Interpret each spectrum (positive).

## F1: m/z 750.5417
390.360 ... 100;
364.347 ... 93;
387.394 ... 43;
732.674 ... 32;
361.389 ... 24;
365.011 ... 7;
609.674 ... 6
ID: Ion formula C43H77NO7P+; adduct and structure open. A better scan would help confirm this. Some main peaks are unassigned, so the spectrum may be mixed. Elutes at 57.1 min.

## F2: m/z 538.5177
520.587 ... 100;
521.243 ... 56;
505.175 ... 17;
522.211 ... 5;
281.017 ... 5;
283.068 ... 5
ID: Best ion formula, uncertain: C34H68NO3+. A better scan would help confirm this. Some main peaks are unassigned, so the spectrum may be mixed. Elutes at 57.1 min.

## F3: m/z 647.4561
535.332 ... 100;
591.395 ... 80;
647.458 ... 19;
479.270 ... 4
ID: Likely Irgafos 168, CC(C)(C)c1ccc(OP(Oc2ccc(C(C)(C)C)cc2C(C)(C)C)Oc2ccc(C(C)(C)C)cc2C(C)(C)C)c(C(C)(C)C)c1 or a close isomer (C42H63O3P, [M+H]+). Elutes at 57.4 min.
Possible structures for C42H63O3P [M+H]+ (probability): 0.41 Irgafos 168, CC(C)(C)c1ccc(OP(Oc2ccc(C(C)(C)C)cc2C(C)(C)C)Oc2ccc(C(C)(C)C)cc2C(C)(C)C)c(C(C)(C)C)c1 | 0.59 something else
Peak assignments: 647.458 = C42H64O3P+ (precursor) | 591.395 = C38H56O3P+ | 535.332 = C34H48O3P+ | 479.270 = C30H40O3P+

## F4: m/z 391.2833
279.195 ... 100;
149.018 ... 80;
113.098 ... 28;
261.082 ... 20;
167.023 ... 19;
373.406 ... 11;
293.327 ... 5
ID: Ion formula C24H39O4+; adduct and structure open. Elutes at 57.6 min.

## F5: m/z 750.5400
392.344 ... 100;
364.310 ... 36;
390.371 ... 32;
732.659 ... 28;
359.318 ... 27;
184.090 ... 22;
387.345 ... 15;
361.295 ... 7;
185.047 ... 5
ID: Likely the lipid PE O-38:5;O (C43H78NO8P, [M+H-H2O]+). A better scan would help confirm this. Elutes at 58.2 min.
Peak assignments: 390.371 = C26H48NO+ | 387.345 = C23H47O4+ | 359.318 = C24H41NO+•

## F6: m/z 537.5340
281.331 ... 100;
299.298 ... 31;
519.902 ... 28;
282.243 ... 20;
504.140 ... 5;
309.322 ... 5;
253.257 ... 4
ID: Ion formula C34H69N2O2+; adduct and structure open. A better scan would help confirm this. Some main peaks are unassigned, so the spectrum may be mixed. Elutes at 58.3 min.

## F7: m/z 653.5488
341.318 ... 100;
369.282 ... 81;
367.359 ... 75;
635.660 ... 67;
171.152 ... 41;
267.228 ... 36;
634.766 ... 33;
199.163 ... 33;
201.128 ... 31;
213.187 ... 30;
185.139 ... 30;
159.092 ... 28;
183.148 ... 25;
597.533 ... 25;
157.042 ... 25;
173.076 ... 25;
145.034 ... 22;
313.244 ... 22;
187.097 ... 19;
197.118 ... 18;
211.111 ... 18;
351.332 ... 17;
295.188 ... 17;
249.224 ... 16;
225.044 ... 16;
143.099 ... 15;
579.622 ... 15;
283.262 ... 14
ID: Ion formula C43H73O4+; adduct and structure open. A better scan would help confirm this. Elutes at 58.3 min.

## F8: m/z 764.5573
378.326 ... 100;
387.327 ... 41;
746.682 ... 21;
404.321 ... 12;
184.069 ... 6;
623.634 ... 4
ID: Ion formula C44H79NO7P+; adduct and structure open. Class: Glycerophospholipids. A better scan would help confirm this. Elutes at 58.4 min.
Peak assignments: 387.327 = C26H43O2+

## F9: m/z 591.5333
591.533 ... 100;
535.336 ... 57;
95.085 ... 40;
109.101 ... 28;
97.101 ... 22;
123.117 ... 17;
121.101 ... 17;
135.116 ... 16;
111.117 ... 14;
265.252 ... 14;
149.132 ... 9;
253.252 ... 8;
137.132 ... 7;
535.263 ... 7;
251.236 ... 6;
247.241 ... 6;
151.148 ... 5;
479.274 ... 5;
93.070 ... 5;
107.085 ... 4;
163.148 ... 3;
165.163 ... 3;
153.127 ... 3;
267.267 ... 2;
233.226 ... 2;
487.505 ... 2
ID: Ion formula C38H71O4+; adduct and structure open. Elutes at 58.7 min.
Peak assignments: 591.533 = C38H71O4+ (precursor) | 267.267 = C18H35O+ | 265.252 = C18H33O+ | 253.252 = C17H33O+ | 251.236 = C17H31O+ | 247.241 = C18H31+ | 233.226 = C17H29+ | 165.163 = C12H21+ | 163.148 = C12H19+ | 153.127 = C10H17O+ | 151.148 = C11H19+ | 149.132 = C11H17+ | 137.132 = C10H17+ | 135.116 = C10H15+ | 123.117 = C9H15+ | 121.101 = C9H13+ | 111.117 = C8H15+ | 109.101 = C8H13+ | 107.085 = C8H11+ | 97.101 = C7H13+ | 95.085 = C7H11+ | 93.070 = C7H9+

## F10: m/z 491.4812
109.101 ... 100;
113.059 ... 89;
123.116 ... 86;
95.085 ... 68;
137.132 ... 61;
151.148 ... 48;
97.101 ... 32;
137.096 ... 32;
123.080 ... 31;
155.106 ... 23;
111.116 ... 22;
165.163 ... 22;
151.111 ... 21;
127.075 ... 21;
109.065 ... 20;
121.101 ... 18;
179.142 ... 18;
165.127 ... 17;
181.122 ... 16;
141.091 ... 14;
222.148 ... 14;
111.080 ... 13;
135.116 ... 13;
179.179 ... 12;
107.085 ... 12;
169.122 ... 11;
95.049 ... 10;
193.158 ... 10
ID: Best ion formula, uncertain: C33H63O2+. Elutes at 58.8 min.
Peak assignments: 193.158 = C13H21O+ | 181.122 = C11H17O2+ | 179.179 = C13H23+ | 179.142 = C12H19O+ | 169.122 = C10H17O2+ | 165.163 = C12H21+ | 165.127 = C11H17O+ | 155.106 = C9H15O2+ | 151.148 = C11H19+ | 151.111 = C10H15O+ | 141.091 = C8H13O2+ | 137.132 = C10H17+ | 137.096 = C9H13O+ | 135.116 = C10H15+ | 127.075 = C7H11O2+ | 123.116 = C9H15+ | 123.080 = C8H11O+ | 121.101 = C9H13+ | 113.059 = C6H9O2+ | 111.116 = C8H15+ | 111.080 = C7H11O+ | 109.101 = C8H13+ | 109.065 = C7H9O+ | 107.085 = C8H11+ | 97.101 = C7H13+ | 95.085 = C7H11+ | 95.049 = C6H7O+

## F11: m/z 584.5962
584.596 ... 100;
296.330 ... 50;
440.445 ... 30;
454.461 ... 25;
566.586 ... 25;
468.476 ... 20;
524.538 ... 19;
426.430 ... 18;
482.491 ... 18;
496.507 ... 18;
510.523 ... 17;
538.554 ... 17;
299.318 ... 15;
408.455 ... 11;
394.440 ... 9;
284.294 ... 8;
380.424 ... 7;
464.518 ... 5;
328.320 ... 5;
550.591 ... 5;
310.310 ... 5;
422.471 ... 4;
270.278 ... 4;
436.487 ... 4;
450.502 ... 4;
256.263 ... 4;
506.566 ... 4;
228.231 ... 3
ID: Best ion formula, uncertain: C37H78NO3+. Elutes at 58.8 min.
Peak assignments: 584.596 = C37H78NO3+ (precursor) | 566.586 = C37H76NO2+ | 538.554 = C35H72NO2+ | 524.538 = C34H70NO2+ | 510.523 = C33H68NO2+ | 506.566 = C35H72N+ | 496.507 = C32H66NO2+ | 482.491 = C31H64NO2+ | 468.476 = C30H62NO2+ | 464.518 = C32H66N+ | 454.461 = C29H60NO2+ | 450.502 = C31H64N+ | 440.445 = C28H58NO2+ | 436.487 = C30H62N+ | 426.430 = C27H56NO2+ | 422.471 = C29H60N+ | 408.455 = C28H58N+ | 394.440 = C27H56N+ | 380.424 = C26H54N+ | 328.320 = C20H42NO2+ | 310.310 = C20H40NO+ | 296.330 = C20H42N+ | 284.294 = C18H38NO+ | 270.278 = C17H36NO+ | 256.263 = C16H34NO+ | 228.231 = C14H30NO+

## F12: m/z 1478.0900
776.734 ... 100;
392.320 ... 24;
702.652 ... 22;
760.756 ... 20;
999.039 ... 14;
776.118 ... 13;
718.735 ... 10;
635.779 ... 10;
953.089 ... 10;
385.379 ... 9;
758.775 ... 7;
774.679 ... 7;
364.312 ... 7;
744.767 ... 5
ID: Ion formula C82H156N2NaO14P2+; adduct and structure open. This ion alone may not settle the call. Some main peaks are unassigned, so the spectrum may be mixed. Elutes at 59.0 min.

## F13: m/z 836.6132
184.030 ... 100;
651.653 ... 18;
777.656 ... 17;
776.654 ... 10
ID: Best ion formula, uncertain: C48H87NO8P+. Elutes at 59.1 min.

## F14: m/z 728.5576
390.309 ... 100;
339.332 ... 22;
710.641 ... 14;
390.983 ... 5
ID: Best ion formula, uncertain: C41H79NO7P+. A better scan would help confirm this. Some main peaks are unassigned, so the spectrum may be mixed. Elutes at 59.1 min.

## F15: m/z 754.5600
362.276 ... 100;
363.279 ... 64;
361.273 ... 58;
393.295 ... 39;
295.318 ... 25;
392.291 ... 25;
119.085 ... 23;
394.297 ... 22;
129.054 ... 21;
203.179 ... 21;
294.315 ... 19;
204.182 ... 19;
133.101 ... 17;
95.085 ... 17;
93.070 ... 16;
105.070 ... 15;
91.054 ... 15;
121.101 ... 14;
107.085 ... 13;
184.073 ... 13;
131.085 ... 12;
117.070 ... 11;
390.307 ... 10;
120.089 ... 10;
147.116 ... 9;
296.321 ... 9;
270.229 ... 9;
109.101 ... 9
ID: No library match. Formula: undetermined. By mass alone: 147.116 C11H15+, 133.101 C10H13+, 131.085 C10H11+, 121.101 C9H13+, 119.085 C9H11+, 117.070 C9H9+, 109.101 C8H13+, 107.085 C8H11+, 105.070 C8H9+, 95.085 C7H11+, 93.070 C7H9+, 91.054 C7H7+. Possible markers: 91.054 (benzyl or tropylium). Elutes at 59.3 min.

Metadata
Organism: Homo sapiens
Instrument: LTQ Orbitrap Velos
Time: 12 h
Material: primary lung fibroblasts
Method: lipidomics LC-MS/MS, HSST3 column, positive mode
Treatment: icMERS-CoV infection
Project: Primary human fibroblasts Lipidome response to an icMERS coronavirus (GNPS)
